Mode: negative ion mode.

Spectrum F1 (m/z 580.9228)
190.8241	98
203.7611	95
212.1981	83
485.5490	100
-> Reads as inorganic or metal-containing ion. Confidence 0.65. It comes off at 8.3 min. Collision energy 30.

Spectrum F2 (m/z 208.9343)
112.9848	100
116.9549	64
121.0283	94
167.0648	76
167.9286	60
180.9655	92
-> Reads as inorganic or metal-containing ion. Confidence 0.65. It comes off at 8.3 min. Collision energy 30.

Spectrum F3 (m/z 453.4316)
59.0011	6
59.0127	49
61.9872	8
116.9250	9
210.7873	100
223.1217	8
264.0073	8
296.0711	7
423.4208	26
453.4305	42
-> Best ion formula, uncertain: C29H57O3-. It comes off at 8.3 min. Collision energy 30.

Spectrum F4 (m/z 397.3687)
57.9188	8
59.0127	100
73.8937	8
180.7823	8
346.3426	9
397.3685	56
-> Best ion formula, uncertain: C25H49O3-. It comes off at 8.3 min. Collision energy 30.

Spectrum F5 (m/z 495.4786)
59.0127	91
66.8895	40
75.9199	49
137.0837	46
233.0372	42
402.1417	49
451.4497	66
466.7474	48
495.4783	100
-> Best ion formula, uncertain: C32H63O3-. Much of the strong signal is not assigned to this ion. It comes off at 8.3 min. Collision energy 30.

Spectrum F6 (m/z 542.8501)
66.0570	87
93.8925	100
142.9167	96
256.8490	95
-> Reads as inorganic or metal-containing ion. Confidence 0.65. It comes off at 8.3 min. Collision energy 30.

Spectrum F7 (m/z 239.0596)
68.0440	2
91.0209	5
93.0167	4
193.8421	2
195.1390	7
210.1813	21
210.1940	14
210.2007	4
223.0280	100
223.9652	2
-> Tentative formulas, best first: C8H15O6S-, score 0.20. It comes off at 8.3 min. Collision energy 30.

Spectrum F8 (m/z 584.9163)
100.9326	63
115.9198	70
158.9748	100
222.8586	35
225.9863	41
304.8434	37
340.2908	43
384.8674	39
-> Reads as inorganic or metal-containing ion. Confidence 0.65. It comes off at 8.3 min. Collision energy 30.

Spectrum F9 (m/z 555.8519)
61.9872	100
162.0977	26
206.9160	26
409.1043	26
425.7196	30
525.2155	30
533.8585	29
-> Reads as inorganic or metal-containing ion. Confidence 0.65. It comes off at 8.3 min. Collision energy 30.

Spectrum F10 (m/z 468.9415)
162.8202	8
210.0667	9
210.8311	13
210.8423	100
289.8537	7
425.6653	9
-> Reads as inorganic or metal-containing ion. Confidence 0.65. It comes off at 8.4 min. Collision energy 30.

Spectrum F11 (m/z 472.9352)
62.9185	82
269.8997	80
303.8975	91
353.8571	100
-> Reads as inorganic or metal-containing ion. Confidence 0.65. It comes off at 8.4 min. Collision energy 30.

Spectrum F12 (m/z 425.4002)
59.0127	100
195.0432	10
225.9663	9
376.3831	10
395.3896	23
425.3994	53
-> Best ion formula, uncertain: C27H53O3-. It comes off at 8.4 min. Collision energy 30.

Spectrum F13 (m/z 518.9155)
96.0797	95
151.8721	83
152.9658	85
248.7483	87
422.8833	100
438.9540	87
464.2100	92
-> Reads as inorganic or metal-containing ion. Confidence 0.65. It comes off at 8.4 min. Collision energy 30.

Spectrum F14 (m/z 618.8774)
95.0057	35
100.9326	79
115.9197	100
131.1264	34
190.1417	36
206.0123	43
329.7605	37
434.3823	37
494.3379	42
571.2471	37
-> Reads as inorganic or metal-containing ion. This scan alone may not settle the call. Confidence 0.78. It comes off at 8.4 min. Collision energy 30.

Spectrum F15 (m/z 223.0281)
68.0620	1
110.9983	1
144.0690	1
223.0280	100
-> Reads as inorganic or metal-containing ion. This scan alone may not settle the call. Confidence 0.78. It comes off at 8.4 min. Collision energy 30.

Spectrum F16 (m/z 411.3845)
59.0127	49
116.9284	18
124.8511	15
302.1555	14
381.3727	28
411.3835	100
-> Best ion formula, uncertain: C26H51O3-. It comes off at 8.4 min. Collision energy 30.

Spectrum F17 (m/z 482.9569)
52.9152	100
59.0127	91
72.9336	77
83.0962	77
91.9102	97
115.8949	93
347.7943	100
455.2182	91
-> Reads as inorganic or metal-containing ion. Confidence 0.65. It comes off at 8.4 min. Collision energy 30.

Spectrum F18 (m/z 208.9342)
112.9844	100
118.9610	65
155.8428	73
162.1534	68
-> Reads as inorganic or metal-containing ion. Confidence 0.65. It comes off at 8.4 min. Collision energy 30.

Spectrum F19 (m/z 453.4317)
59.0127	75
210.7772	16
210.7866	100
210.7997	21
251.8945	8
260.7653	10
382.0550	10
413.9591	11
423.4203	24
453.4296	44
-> Best ion formula, uncertain: C29H57O3-. It comes off at 8.5 min. Collision energy 30.

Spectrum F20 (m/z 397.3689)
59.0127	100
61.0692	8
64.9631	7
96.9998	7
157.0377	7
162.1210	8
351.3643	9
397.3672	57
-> Ion formula C25H49O3-; adduct and structure open. It comes off at 8.5 min. Collision energy 30.

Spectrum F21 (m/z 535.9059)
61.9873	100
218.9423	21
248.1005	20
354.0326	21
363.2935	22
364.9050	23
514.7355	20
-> Reads as inorganic or metal-containing ion. Confidence 0.65. It comes off at 8.5 min. Collision energy 30.

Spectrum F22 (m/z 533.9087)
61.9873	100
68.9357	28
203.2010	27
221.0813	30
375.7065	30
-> Reads as inorganic or metal-containing ion. Confidence 0.65. It comes off at 8.5 min. Collision energy 30.

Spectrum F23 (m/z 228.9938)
68.9947	10	CF3-
76.8731	6
112.9846	100	C2F3O2-
132.9803	7
182.9879	58	C3HF6O2- (CH2O2 lost)
188.0419	8
-> Ion formula C4H3F6O4-; adduct and structure open. Class: Organooxygen compounds. This scan alone may not settle the call. Confidence 0.96. It comes off at 8.5 min. Collision energy 30.

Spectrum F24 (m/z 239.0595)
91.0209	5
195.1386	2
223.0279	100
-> Tentative formulas, best first: C8H15O6S-, score 0.47; C11H12ClN2O2-, score 0.11. It comes off at 8.5 min. Collision energy 30.

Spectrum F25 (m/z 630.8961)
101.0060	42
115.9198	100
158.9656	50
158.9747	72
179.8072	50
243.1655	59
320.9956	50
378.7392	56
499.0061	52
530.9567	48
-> Reads as inorganic or metal-containing ion. Confidence 0.65. It comes off at 8.5 min. Collision energy 30.

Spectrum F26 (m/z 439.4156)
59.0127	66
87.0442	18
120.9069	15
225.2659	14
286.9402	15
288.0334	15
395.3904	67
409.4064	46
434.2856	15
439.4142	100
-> Best ion formula, uncertain: C28H55O3-. This spectrum alone may not be enough to confirm it. It comes off at 8.5 min. Collision energy 30.

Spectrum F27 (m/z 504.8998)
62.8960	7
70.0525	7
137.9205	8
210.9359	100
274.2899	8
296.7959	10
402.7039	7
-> Reads as inorganic or metal-containing ion. Confidence 0.65. It comes off at 8.5 min. Collision energy 30.

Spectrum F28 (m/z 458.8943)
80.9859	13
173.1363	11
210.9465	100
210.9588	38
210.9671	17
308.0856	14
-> Reads as inorganic or metal-containing ion. Confidence 0.65. It comes off at 8.5 min. Collision energy 30.

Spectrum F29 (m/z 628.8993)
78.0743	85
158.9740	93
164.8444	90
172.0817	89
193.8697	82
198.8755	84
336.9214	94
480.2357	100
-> Reads as inorganic or metal-containing ion. Confidence 0.65. It comes off at 8.5 min. Collision energy 30.

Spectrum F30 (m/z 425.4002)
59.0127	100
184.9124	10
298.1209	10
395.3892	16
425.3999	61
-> Best ion formula, uncertain: C27H53O3-. It comes off at 8.6 min. Collision energy 30.

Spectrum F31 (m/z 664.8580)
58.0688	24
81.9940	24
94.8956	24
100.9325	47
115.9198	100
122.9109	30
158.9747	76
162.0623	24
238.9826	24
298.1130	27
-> Reads as inorganic or metal-containing ion. Confidence 0.65. It comes off at 8.6 min. Collision energy 30.

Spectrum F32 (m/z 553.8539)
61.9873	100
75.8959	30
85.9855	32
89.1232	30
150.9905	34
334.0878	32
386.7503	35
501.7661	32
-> Reads as inorganic or metal-containing ion. Confidence 0.65. It comes off at 8.6 min. Collision energy 30.

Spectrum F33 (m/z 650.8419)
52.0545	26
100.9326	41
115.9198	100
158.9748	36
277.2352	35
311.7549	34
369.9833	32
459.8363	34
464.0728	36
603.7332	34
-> Reads as inorganic or metal-containing ion. Confidence 0.65. It comes off at 8.6 min. Collision energy 30.

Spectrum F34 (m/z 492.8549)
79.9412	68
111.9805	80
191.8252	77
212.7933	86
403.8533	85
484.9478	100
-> Reads as inorganic or metal-containing ion. Confidence 0.65. It comes off at 8.6 min. Collision energy 30.

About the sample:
Acquired on: Thermo Q Exactive HF-X Orbitrap
Run type: pooled QC
Method: reversed phase C30, polarity switching
Sample: sec fraction: QC Pool; chromatography: Reversed phase; Thermo Accucore C30 (150 x 2.1 mm, 2.6 µm); material: Blood (plasma); sample source: Plasma VLDL Fraction
Project: Lipidomics characterization from plasma VLDL fractions isolated from human PNPLA3 wild type and human PNPLA3(I148M) knock in mice.
